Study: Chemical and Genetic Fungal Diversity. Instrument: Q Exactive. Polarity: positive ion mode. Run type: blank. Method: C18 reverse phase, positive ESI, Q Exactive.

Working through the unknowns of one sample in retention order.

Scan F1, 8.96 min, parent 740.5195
{67.0543, 9%}[C5H7+] {69.0698, 5%}[C5H9+] {81.0698, 13%}[C6H9+] {95.0854, 11%}[C7H11+] {109.1010, 5%}[C8H13+] {306.2785, 100%}[C20H36NO+] {307.2820, 13%} {337.2729, 26%}[C21H37O3+] {599.5021, 25%}[C39H67O4+] {600.5059, 7%}
Best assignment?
Likely formula C41H74NO8P ([M+H]+, ion C41H75NO8P+). Class: Glycerophospholipids.
Candidates for C41H74NO8P [M+H]+, with the chance of each: LNAPE 18:2/N-18:2, CCCCCC=CCC=CCCCCCCCC(=O)NCCOP(=O)(O)OCC(O)COC(=O)CCCCCCCC=CCC=CCCCCC (0.30); none of these (0.70)

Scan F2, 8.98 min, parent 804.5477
{67.0543, 10%}[C5H7+] {71.0729, 4%} {81.0698, 13%}[C6H9+] {86.0963, 48%}[C5H12N+] {95.0854, 12%}[C7H11+] {109.0283, 10%}[C6H5O2+] {109.1010, 5%}[C8H13+] {146.9815, 100%}[C2H5NaO4P+] {184.0730, 8%} {188.0081, 9%}[C4H8NNaO4P+] {599.5017, 9%} {621.4833, 41%} {622.4861, 12%} {745.4754, 25%}[C41H71NaO8P+ loss of C3H9N] {746.4783, 8%} {804.5491, 31%}[C44H80NNaO8P+ (precursor)]
Which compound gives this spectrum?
A weak lead: PC 36:4, C44H80NO8P, [M+Na]+.

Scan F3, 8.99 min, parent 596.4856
{62.0602, 4%}[C2H8NO+] {81.0698, 14%}[C6H9+] {84.0808, 6%}[C5H10N+] {95.0852, 6%}[C7H11+] {102.0912, 31%}[C5H12NO+] {123.1166, 40%}[C9H15+] {339.3250, 40%}[C22H43O2+] {396.3827, 100%}[C25H50NO2+] {397.3860, 14%} {596.4874, 65%}[C35H66NO6+ (precursor)]
Best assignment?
Likely formula C35H65NO6 ([M+H]+, ion C35H66NO6+).
Candidates for C35H65NO6 [M+H]+, with the chance of each: CCCCCCCCCCCCCCCCCCCC(=O)OCCN1C(C)(C)CC(OC(=O)CCC(=O)O)CC1(C)C (in silico) (0.15); none of these (0.85)

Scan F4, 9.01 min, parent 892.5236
{69.0335, 6%}[C4H5O+] {71.0855, 49%}[C5H11+] {81.0334, 7%}[C5H5O+] {97.0283, 11%}[C5H5O2+] {99.0803, 100%}[C6H11O+] {109.0283, 70%}[C6H5O2+] {127.0388, 46%}[C6H7O3+] {139.0389, 4%}[C7H7O3+] {169.0493, 23%}[C8H9O4+] {225.1117, 5%}[C12H17O4+] {243.1223, 14%}[C12H19O5+] {341.1950, 10%}[C18H29O6+]
Best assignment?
Best ion formula, uncertain: C44H78NO17+.

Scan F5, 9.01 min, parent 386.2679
{95.0854, 6%}[C7H11+] {119.0851, 5%}[C9H11+] {121.1010, 4%}[C9H13+] {147.1169, 5%}[C11H15+] {168.0652, 6%}[C8H10NO3+] {170.1174, 47%}[C9H16NO2+] {173.1323, 28%}[C13H17+] {175.1480, 10%}[C13H19+] {182.1174, 7%}[C10H16NO2+] {189.1635, 6%}[C14H21+] {191.1792, 16%}[C14H23+] {196.0964, 8%}[C10H14NO3+] {196.1329, 25%}[C11H18NO2+] {199.1480, 6%}[C15H19+] {214.1071, 90%} {215.1106, 6%} {311.1880, 5%} {358.2724, 5%}[C23H36NO2+ loss of CO] {368.2577, 55%}[C24H34NO2+ loss of H2O] {369.2607, 10%} {386.2675, 100%}[C24H36NO3+ (precursor)]
Best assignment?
Likely formula C24H35NO3 ([M+H]+, ion C24H36NO3+).

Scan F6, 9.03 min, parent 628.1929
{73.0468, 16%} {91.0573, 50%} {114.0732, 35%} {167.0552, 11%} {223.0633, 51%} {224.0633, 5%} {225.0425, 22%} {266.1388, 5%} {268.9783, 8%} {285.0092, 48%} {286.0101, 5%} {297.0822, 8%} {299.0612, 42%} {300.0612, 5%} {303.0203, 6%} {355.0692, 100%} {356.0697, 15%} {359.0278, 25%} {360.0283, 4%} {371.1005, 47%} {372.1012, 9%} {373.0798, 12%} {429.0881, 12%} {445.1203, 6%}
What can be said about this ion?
Likely siloxane background ion.

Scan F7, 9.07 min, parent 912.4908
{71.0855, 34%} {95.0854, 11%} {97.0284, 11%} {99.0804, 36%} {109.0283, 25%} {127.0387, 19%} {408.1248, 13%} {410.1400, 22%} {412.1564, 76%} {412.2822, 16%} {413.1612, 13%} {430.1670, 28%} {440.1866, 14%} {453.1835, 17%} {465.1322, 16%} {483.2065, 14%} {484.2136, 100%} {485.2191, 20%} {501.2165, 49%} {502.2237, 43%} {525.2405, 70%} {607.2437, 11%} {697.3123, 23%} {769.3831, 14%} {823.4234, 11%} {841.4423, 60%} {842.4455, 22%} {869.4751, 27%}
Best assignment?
By mass alone: 127.0387 C6H7O3+, 109.0283 C6H5O2+, 99.0804 C6H11O+, 97.0284 C5H5O2+, 95.0854 C7H11+, 71.0855 C5H11+. No formula scored well. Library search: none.

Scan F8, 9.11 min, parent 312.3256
{57.0336, 1%}[C3H5O+] {57.0701, 5%}[C4H9+] {69.0700, 1%}[C5H9+] {71.0492, 1%}[C4H7O+] {71.0855, 4%}[C5H11+] {73.0286, 1%} {74.0601, 1%}[C3H8NO+] {74.0963, 2%}[C4H12N+] {81.0699, 1%}[C6H9+] {83.0853, 2%}[C6H11+] {85.1011, 2%}[C6H13+] {88.0756, 5%}[C4H10NO+] {91.0541, 1%} {95.0851, 1%}[C7H11+] {97.1010, 1%}[C7H13+] {102.0911, 2%}[C5H12NO+] {109.1011, 1%}[C8H13+] {116.1071, 1%}[C6H14NO+] {312.3261, 100%}[C20H42NO+ (precursor)]
What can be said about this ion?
Tentatively Icosanamide, CCCCCCCCCCCCCCCCCCCC(N)=O or a related isomer (C20H41NO, [M+H]+). Class: Fatty Acyls.
Candidates for C20H41NO [M+H]+, with the chance of each: Icosanamide, CCCCCCCCCCCCCCCCCCCC(N)=O (0.35); none of these (0.65)

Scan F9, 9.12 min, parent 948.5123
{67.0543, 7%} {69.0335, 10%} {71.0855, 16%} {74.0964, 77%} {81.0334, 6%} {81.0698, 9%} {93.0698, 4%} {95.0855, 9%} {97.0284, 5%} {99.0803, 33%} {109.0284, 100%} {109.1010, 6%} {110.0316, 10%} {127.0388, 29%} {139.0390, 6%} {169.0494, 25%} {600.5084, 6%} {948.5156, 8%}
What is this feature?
By mass alone: 169.0494 C8H9O4+, 139.0390 C7H7O3+, 127.0388 C6H7O3+, 109.1010 C8H13+, 109.0284 C6H5O2+, 99.0803 C6H11O+, 95.0855 C7H11+, 81.0698 C6H9+, 81.0334 C5H5O+, 74.0964 C4H12N+, 71.0855 C5H11+, 69.0335 C4H5O+, 67.0543 C5H7+. No formula scored well. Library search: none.

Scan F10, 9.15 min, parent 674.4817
{57.0702, 20%}[C4H9+] {81.0696, 8%}[C6H9+] {95.0855, 8%}[C7H11+] {161.0596, 15%}[C10H9O2+] {175.0751, 25%}[C11H11O2+] {203.0703, 71%}[C12H11O3+] {205.0856, 11%}[C12H13O3+] {221.0806, 40%}[C12H13O4+] {231.0645, 14%}[C13H11O4+] {249.0753, 33%}[C13H13O5+] {249.1490, 16%}[C15H21O3+] {267.0861, 14%}[C13H15O6+] {277.1430, 100%}[C16H21O4+] {284.1493, 17%}[C14H22NO5+] {295.0803, 18%}[C14H15O7+] {305.1383, 52%}[C17H21O5+] {313.0904, 20%}[C14H17O8+] {323.1477, 27%}[C17H23O6+] {351.2149, 30%}[C20H31O5+] {369.1531, 19%}[C18H25O8+] {379.2108, 95%} {380.2148, 14%} {425.2185, 30%} {425.2853, 33%} {453.2831, 40%} {527.3620, 12%} {555.3541, 22%} {674.4836, 17%}[C36H68NO10+ (precursor)]
What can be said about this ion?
Best ion formula, uncertain: C36H68NO10+.

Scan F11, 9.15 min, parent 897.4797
{67.0542, 2%}[C5H7+] {71.0855, 30%}[C5H11+] {81.0334, 4%}[C5H5O+] {81.0699, 3%}[C6H9+] {95.0854, 2%}[C7H11+] {97.0282, 5%}[C5H5O2+] {99.0803, 36%}[C6H11O+] {100.0837, 2%} {109.0283, 7%}[C6H5O2+] {127.0388, 10%}[C6H7O3+] {381.1880, 2%}[C18H30NaO7+] {441.2092, 2%}[C20H34NaO9+] {665.3151, 2%}[C32H50NaO13+] {721.3734, 2%}[C36H58NaO13+] {781.3954, 11%}[C38H62NaO15+] {782.4005, 3%} {837.4564, 5%}[C42H70NaO15+ loss of C2H4O2] {897.4788, 100%}[C44H74NaO17+ (precursor)]
Annotation?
Likely formula C44H74O17 ([M+Na]+, ion C44H74NaO17+).

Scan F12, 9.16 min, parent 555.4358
{71.0855, 5%}[C5H11+] {163.1113, 7%}[C11H15O+] {175.0745, 4%}[C11H11O2+] {190.1225, 13%}[C12H16NO+] {203.0700, 8%}[C12H11O3+] {208.1328, 13%}[C12H18NO2+] {218.1170, 6%}[C13H16NO2+] {221.0808, 6%}[C12H13O4+] {236.1277, 26%}[C13H18NO3+] {254.1383, 100%}[C13H20NO4+] {255.1414, 5%} {270.2791, 6%}[C17H36NO+] {277.1429, 9%}[C16H21O4+] {311.2940, 5%}[C20H39O2+]
What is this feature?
Best ion formula, uncertain: C31H59N2O6+.

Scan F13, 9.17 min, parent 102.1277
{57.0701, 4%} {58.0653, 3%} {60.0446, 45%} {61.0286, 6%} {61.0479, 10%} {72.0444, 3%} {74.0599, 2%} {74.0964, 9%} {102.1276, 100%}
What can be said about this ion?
Ion formula C6H16N+; adduct and structure open.

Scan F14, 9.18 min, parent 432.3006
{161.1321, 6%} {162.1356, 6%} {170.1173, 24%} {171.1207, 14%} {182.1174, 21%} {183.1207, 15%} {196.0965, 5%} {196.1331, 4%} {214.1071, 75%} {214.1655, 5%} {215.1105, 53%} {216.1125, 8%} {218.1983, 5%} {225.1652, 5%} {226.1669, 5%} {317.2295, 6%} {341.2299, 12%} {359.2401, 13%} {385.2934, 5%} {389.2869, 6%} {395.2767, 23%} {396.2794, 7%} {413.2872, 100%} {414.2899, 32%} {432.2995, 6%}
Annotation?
Best ion formula, uncertain: C26H40NO4+. The selected precursor is its M+2 isotope peak.

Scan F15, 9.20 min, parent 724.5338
{59.0493, 11%}[C3H7O+] {60.0446, 15%}[C2H6NO+] {67.0543, 20%}[C5H7+] {69.0699, 13%}[C5H9+] {81.0698, 100%}[C6H9+] {83.0854, 14%}[C6H11+] {93.0698, 11%}[C7H9+] {95.0854, 55%}[C7H11+] {97.1011, 12%}[C7H13+] {105.0698, 16%}[C8H9+] {109.1011, 27%}[C8H13+] {119.0855, 12%}[C9H11+] {123.1167, 17%}[C9H15+] {131.0854, 17%}[C10H11+] {133.1010, 14%}[C10H13+] {145.1010, 21%}[C11H13+] {159.1166, 18%}[C12H15+] {173.1323, 15%}[C13H17+] {252.2319, 76%}[C16H30NO+] {257.2261, 77%}[C19H29+] {274.2526, 40%}[C19H32N+] {275.2349, 29%} {348.2891, 12%}[C22H38NO2+] {366.2997, 18%}[C22H40NO3+] {508.4511, 12%} {526.4613, 46%}[C35H60NO2+] {527.4641, 12%} {544.4719, 25%}[C35H62NO3+]
Annotation?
Likely the lipid HexCer 35:4;O3 (C41H73NO9, [M+H]+).

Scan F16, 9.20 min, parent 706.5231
{60.0446, 11%}[C2H6NO+] {67.0543, 18%}[C5H7+] {69.0699, 10%}[C5H9+] {79.0541, 9%}[C6H7+] {81.0698, 100%}[C6H9+] {83.0854, 12%}[C6H11+] {93.0697, 9%}[C7H9+] {95.0854, 51%}[C7H11+] {97.1011, 11%}[C7H13+] {105.0698, 14%}[C8H9+] {109.1011, 25%}[C8H13+] {119.0855, 10%}[C9H11+] {123.1167, 14%}[C9H15+] {131.0854, 15%}[C10H11+] {133.1010, 9%}[C10H13+] {145.1010, 17%}[C11H13+] {159.1165, 14%}[C12H15+] {173.1323, 13%}[C13H17+] {179.1792, 10%}[C13H23+] {252.2319, 59%}[C16H30NO+] {257.2260, 66%}[C19H29+] {274.2526, 34%}[C19H32N+] {275.2344, 15%}[C17H32NaO+] {348.2889, 15%}[C22H38NO2+] {366.2997, 18%}[C22H40NO3+] {508.4507, 12%} {526.4612, 34%} {544.4717, 12%}[C35H62NO3+]
Annotation?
Best ion formula, uncertain: C39H73NNaO8+. This scan alone may not settle the call.

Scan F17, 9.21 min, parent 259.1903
{55.0544, 6%}[C4H7+] {57.0701, 21%}[C4H9+] {71.0855, 27%}[C5H11+] {83.0490, 6%}[C5H7O+] {101.0596, 57%}[C5H9O2+] {111.0439, 51%}[C6H7O2+] {129.0544, 84%}[C6H9O3+] {147.0650, 100%}[C6H11O4+]
Which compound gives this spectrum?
[M+H]+ of C14H26O4; probably Mono(2-ethylhexyl) adipate, CCCCC(CC)COC(=O)CCCCC(=O)O or a near isomer. Class: Fatty Acyls.
Candidates for C14H26O4 [M+H]+, with the chance of each: Mono(2-ethylhexyl) adipate, CCCCC(CC)COC(=O)CCCCC(=O)O (0.40); Diisobutyl adipate, CC(C)COC(=O)CCCCC(=O)OCC(C)C (0.04); none of these (0.56)

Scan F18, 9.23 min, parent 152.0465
{88.0041, 10%} {97.0094, 4%} {111.0200, 100%}[C4H8KO+ loss of C2H3N] {112.0177, 27%}
Best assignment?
Best ion formula, uncertain: C6H11KNO+. This ion alone may not settle the call.

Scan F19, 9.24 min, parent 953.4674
{71.0491, 8%}[C4H7O+] {71.0855, 21%}[C5H11+] {81.0334, 5%}[C5H5O+] {97.0282, 3%}[C5H5O2+] {99.0803, 20%}[C6H11O+] {109.0283, 31%}[C6H5O2+] {110.0316, 2%} {127.0388, 17%}[C6H7O3+] {139.0388, 2%}[C7H7O3+] {169.0492, 5%}[C8H9O4+] {197.0806, 2%}[C10H13O4+] {307.1139, 2%}[C14H20NaO6+] {483.2172, 2%}[C31H31O5+] {511.2523, 2%} {679.2943, 2%} {777.3622, 3%} {837.3839, 8%}[C40H62NaO17+] {838.3880, 2%} {893.4484, 13%}[C44H70NaO17+ loss of C2H4O2] {894.4500, 3%} {953.4679, 100%}[C46H74NaO19+ (precursor)]
Annotation?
Best ion formula, uncertain: C46H74NaO19+.
